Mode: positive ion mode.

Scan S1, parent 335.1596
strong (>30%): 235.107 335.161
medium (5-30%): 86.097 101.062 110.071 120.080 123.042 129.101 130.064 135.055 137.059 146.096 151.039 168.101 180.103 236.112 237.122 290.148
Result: Ion C17H23N2O5+, likely [M+H]+ of C17H22N2O5; structure open. RT 226 s.
Peak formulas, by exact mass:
  335.161 = precursor
  237.122 = C12H17N2O3+ (loss of C5H6O2)
  235.107 = C12H15N2O3+
  168.101 = C9H14NO2+
  151.039 = C8H7O3+
  146.096 = C10H12N+
  137.059 = C8H9O2+
  135.055 = C7H7N2O+
  130.064 = C9H8N+
  129.101 = C6H13N2O+
  120.080 = C8H10N+
  86.097 = C5H12N+

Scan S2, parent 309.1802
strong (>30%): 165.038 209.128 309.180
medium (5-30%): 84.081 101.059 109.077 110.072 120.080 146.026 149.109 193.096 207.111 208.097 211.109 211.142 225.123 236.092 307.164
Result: Ion formula probably C16H25N2O4+. RT 227 s.
Peak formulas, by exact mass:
  309.180 = precursor
  236.092 = C12H14NO4+ (loss of C4H11N)
  225.123 = C11H17N2O3+ (loss of C5H8O)
  211.142 = C11H19N2O2+ (loss of C5H6O2)
  209.128 = C11H17N2O2+
  208.097 = C11H14NO3+
  207.111 = C11H15N2O2+
  193.096 = C10H13N2O2+
  120.080 = C8H10N+
  101.059 = C5H9O2+
  84.081 = C5H10N+

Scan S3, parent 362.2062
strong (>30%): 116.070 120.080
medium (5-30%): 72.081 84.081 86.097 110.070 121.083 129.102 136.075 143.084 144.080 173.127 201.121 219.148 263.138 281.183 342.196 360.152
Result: Ion formula probably C19H28N3O4+. RT 233 s.
Peak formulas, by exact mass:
  281.183 = C15H25N2O3+ (loss of C4H3NO)
  263.138 = C14H19N2O3+ (loss of C5H9NO)
  219.148 = C13H19N2O+
  173.127 = C8H17N2O2+
  144.080 = C10H10N+
  136.075 = C8H10NO+
  129.102 = C6H13N2O+
  120.080 = C8H10N+
  116.070 = C5H10NO2+
  86.097 = C5H12N+
  84.081 = C5H10N+
  72.081 = C4H10N+
Structure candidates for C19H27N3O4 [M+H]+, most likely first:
  Val-Phe-Pro, CC(C)C(N)C(=O)NC(Cc1ccccc1)C(=O)N1CCCC1C(=O)O 0.23
  Phe-Val-Pro, CC(C)C(NC(=O)C(N)Cc1ccccc1)C(=O)N1CCCC1C(=O)O 0.08
  something else 0.69

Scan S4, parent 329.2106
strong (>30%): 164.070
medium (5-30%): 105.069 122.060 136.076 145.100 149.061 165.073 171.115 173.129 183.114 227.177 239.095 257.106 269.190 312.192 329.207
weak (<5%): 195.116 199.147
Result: Ion formula probably C21H29O3+. Much of the strong signal is not assigned to this ion. RT 239 s.

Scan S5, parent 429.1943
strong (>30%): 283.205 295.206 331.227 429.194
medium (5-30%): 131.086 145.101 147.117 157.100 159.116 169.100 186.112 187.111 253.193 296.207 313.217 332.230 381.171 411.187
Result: Fragments with one fitting formula: 169.100 C13H13+, 159.116 C12H15+, 157.100 C12H13+, 147.117 C11H15+, 145.101 C11H13+, 131.086 C10H11+. Formula: undetermined. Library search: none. RT 242 s.

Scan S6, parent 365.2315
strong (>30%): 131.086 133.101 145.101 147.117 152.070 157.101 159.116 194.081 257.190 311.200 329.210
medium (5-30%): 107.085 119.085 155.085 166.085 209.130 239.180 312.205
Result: Mass differences fit 2 H2O to 329.210, 3 H2O to 311.200. Fragments with one fitting formula: 159.116 C12H15+, 157.101 C12H13+, 155.085 C12H11+, 152.070 C8H10NO2+, 147.117 C11H15+, 145.101 C11H13+, 133.101 C10H13+, 131.086 C10H11+, 119.085 C9H11+, 107.085 C8H11+. Formula: undetermined. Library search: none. RT 245 s.

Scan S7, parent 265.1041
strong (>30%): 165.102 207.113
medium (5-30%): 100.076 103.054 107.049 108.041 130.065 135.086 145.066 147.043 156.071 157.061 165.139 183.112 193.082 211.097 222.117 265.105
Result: Ion formula C12H18NaO5+; adduct and structure open. Another ion of the same compound would help confirm this. Much of the strong signal is not assigned to this ion. RT 245 s.

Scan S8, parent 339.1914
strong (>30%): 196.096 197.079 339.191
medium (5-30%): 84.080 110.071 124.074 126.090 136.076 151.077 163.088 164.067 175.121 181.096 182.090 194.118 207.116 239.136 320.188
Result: Fragments with one fitting formula: 136.076 C8H10NO+, 84.080 C5H10N+. Formula candidates: C17H27N2O5+ 0.16. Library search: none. RT 246 s.

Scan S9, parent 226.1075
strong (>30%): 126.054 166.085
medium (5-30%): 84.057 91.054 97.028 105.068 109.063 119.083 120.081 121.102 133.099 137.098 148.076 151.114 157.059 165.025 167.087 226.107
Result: Mass differences fit C2H4O2 to 166.085. Formula candidates: C11H16NO4+ 0.56. If C11H16NO4+: fragment formulas: 166.085 C9H12NO2+, 126.054 C6H8NO2+, 121.102 C9H13+, 120.081 C8H10N+, 97.028 C5H5O2+, 91.054 C7H7+. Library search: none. RT 249 s.

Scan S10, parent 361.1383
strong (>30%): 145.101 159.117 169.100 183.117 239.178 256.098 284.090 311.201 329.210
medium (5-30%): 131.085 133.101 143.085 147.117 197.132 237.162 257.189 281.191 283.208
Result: Fragments with one fitting formula: 169.100 C13H13+, 159.117 C12H15+, 147.117 C11H15+, 145.101 C11H13+, 143.085 C11H11+, 133.101 C10H13+, 131.085 C10H11+. Formula: undetermined. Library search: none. RT 251 s.

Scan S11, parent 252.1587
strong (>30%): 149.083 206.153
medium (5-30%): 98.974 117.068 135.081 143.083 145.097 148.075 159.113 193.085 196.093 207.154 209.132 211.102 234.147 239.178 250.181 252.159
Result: Ion C14H22NO3+, likely [M+H]+ of C14H21NO3; structure open. RT 256 s.
Peak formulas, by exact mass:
  252.159 = precursor
  234.147 = C14H20NO2+ (loss of H2O)
  206.153 = C13H20NO+ (loss of CH2O2)
  193.085 = C11H13O3+ (loss of C3H9N)
  149.083 = C9H11NO+•
  148.075 = C9H10NO+

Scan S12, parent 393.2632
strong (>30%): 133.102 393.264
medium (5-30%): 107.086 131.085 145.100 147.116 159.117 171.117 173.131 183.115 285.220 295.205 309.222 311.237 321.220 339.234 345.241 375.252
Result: Ion formula probably C23H37O5+. RT 258 s.
Peak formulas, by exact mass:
  393.264 = precursor
  375.252 = C23H35O4+ (loss of H2O)
  345.241 = C22H33O3+ (loss of CH4O2)
  321.220 = C23H29O+ (loss of H8O4)
  311.237 = C22H31O+ (loss of CH6O4)
  295.205 = C21H27O+ (loss of C2H10O4)
  285.220 = C20H29O+
  183.115 = C14H15+
  173.131 = C13H17+
  171.117 = C13H15+
  159.117 = C12H15+
  147.116 = C11H15+
  145.100 = C11H13+
  131.085 = C10H11+
  107.086 = C8H11+
Structure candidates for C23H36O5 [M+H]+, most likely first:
  CC1=C2C(O)C(=O)C3(C)C(C)CC4OCC4(C)C3C(C)C(O)(CC1O)C2(C)C 0.07
  CC1=C2C(O)C(=O)C3(C)C(O)CC4OCC4(C)C3C(C)C(O)(CC1C)C2(C)C 0.06
  CC1=C2C(C)C(=O)C3(C)C(C)CC4OCC4(O)C3C(O)C(O)(CC1C)C2(C)C 0.03
  CC1=C2C(C)C(=O)C3(C)C(O)CC4OCC4(C)C3C(C)C(O)(CC1O)C2(C)C 0.03
  something else 0.81

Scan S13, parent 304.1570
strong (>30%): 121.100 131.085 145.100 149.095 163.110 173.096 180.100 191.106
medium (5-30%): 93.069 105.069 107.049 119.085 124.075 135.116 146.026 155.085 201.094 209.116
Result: Formula candidates: C14H26NO4S+ 0.61. The first would be C14H25NO4S as [M+H]+. If C14H26NO4S+: main product ions: 209.116 C12H17O3+, 201.094 C10H17O2S+, 191.106 C12H15O2+, 180.100 C10H14NO2+, 173.096 C12H13O+, 163.110 C11H15O+, 155.085 C12H11+, 149.095 C10H13O+, 146.026 C5H8NO2S+, 145.100 C11H13+, 135.116 C10H15+, 131.085 C10H11+, 124.075 C7H10NO+, 121.100 C9H13+, 119.085 C9H11+, 107.049 C7H7O+, 105.069 C8H9+, 93.069 C7H9+. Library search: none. RT 260 s.

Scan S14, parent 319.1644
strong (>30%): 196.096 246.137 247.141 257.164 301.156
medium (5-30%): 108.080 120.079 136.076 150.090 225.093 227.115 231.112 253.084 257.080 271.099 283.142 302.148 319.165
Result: Ion C17H23N2O4+, likely [M+H]+ of C17H22N2O4; structure open. RT 260 s.
Peak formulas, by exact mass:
  319.165 = precursor
  283.142 = C17H19N2O2+ (loss of 2 H2O)
  257.164 = C16H21N2O+ (loss of CH2O3)
  246.137 = C14H18N2O2+•
  231.112 = C13H15N2O2+ (loss of C4H8O2)
  227.115 = C11H17NO4+•
  196.096 = C10H14NO3+
  150.090 = C9H12NO+
  120.079 = C8H10N+
  108.080 = C7H10N+

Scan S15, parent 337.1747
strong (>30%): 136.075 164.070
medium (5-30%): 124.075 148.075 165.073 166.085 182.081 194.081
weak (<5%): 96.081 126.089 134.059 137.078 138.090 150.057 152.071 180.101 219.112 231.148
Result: Ion formula probably C17H25N2O5+. Another ion of the same compound would help confirm this. RT 262 s.
Peak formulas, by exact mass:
  194.081 = C10H12NO3+
  182.081 = C9H12NO3+
  166.085 = C9H12NO2+
  164.070 = C9H10NO2+
  148.075 = C9H10NO+
  136.075 = C8H10NO+
  124.075 = C7H10NO+

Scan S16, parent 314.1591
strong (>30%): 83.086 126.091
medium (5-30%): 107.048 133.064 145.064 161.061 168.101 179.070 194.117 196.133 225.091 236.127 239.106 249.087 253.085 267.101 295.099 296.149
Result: Ion formula probably C15H24NO6+. RT 269 s.
Peak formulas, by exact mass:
  296.149 = C15H22NO5+ (loss of H2O)
  236.127 = C13H18NO3+ (loss of C2H6O3)
  225.091 = C15H13O2+ (loss of H11NO4)
  196.133 = C11H18NO2+
  194.117 = C11H16NO2+
  179.070 = C10H11O3+
  168.101 = C9H14NO2+
  145.064 = C10H9O+
  133.064 = C9H9O+
  126.091 = C7H12NO+
  107.048 = C7H7O+
  83.086 = C6H11+

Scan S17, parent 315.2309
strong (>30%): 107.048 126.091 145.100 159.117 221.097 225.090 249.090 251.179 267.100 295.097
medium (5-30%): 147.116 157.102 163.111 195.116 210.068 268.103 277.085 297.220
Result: Ion formula probably C21H31O2+. Much of the strong signal is not assigned to this ion. RT 272 s.

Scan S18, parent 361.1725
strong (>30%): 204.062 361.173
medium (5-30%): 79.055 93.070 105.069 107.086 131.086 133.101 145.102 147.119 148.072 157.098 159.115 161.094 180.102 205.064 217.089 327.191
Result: Fragments with one fitting formula: 133.101 C10H13+, 131.086 C10H11+, 107.086 C8H11+, 105.069 C8H9+, 93.070 C7H9+, 79.055 C6H7+. Formula: undetermined. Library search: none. RT 273 s.

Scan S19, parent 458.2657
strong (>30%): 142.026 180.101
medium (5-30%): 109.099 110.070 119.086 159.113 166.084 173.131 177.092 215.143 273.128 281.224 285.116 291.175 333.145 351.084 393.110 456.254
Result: Fragments with one fitting formula: 119.086 C9H11+. Formula: undetermined. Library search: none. RT 285 s.

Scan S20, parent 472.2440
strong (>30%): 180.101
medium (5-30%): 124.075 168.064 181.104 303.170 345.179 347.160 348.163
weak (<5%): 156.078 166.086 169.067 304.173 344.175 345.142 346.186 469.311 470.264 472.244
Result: Formula candidates: C25H34N3O6+ 0.19. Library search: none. RT 291 s.

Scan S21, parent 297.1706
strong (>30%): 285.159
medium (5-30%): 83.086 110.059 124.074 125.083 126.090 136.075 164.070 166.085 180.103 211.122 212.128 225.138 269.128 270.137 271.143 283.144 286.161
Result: Fragments with one fitting formula: 83.086 C6H11+. Formula: undetermined. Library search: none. RT 293 s.

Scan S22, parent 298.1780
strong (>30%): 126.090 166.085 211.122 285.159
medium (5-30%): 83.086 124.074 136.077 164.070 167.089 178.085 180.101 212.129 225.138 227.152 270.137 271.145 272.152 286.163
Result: Fragments with one fitting formula: 83.086 C6H11+. Formula: undetermined. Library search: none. RT 295 s.

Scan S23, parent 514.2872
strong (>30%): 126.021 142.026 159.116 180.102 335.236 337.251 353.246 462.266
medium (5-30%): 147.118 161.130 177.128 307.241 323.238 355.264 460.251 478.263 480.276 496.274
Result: Mass differences fit H2O to 496.274. Fragments with one fitting formula: 159.116 C12H15+. Formula: undetermined. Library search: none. RT 299 s.

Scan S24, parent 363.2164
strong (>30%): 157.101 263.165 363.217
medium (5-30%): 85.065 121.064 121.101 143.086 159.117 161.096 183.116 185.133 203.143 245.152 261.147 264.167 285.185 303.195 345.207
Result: Ion C21H31O5+, likely [M+H]+ of C21H30O5; structure open. RT 302 s.
Peak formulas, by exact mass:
  363.217 = precursor
  303.195 = C19H27O3+ (loss of C2H4O2)
  285.185 = C19H25O2+ (loss of C2H6O3)
  261.147 = C16H21O3+
  245.152 = C16H21O2+
  203.143 = C14H19O+
  185.133 = C14H17+
  183.116 = C14H15+
  161.096 = C11H13O+
  157.101 = C12H13+
  143.086 = C11H11+
  121.101 = C9H13+
  121.064 = C8H9O+
  85.065 = C5H9O+

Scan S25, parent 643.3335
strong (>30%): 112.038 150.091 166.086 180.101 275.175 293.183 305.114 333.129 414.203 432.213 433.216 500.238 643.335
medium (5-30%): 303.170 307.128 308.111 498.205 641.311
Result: Formula candidates: C33H47N4O9+ 0.12. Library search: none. RT 324 s.

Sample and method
Sample origin: Rattus norvegicus
Acquired on: impact
Run details: method: C18 reversed-phase UHPLC, positive mode, Bruker maXis Impact; material: cecal content
Accession: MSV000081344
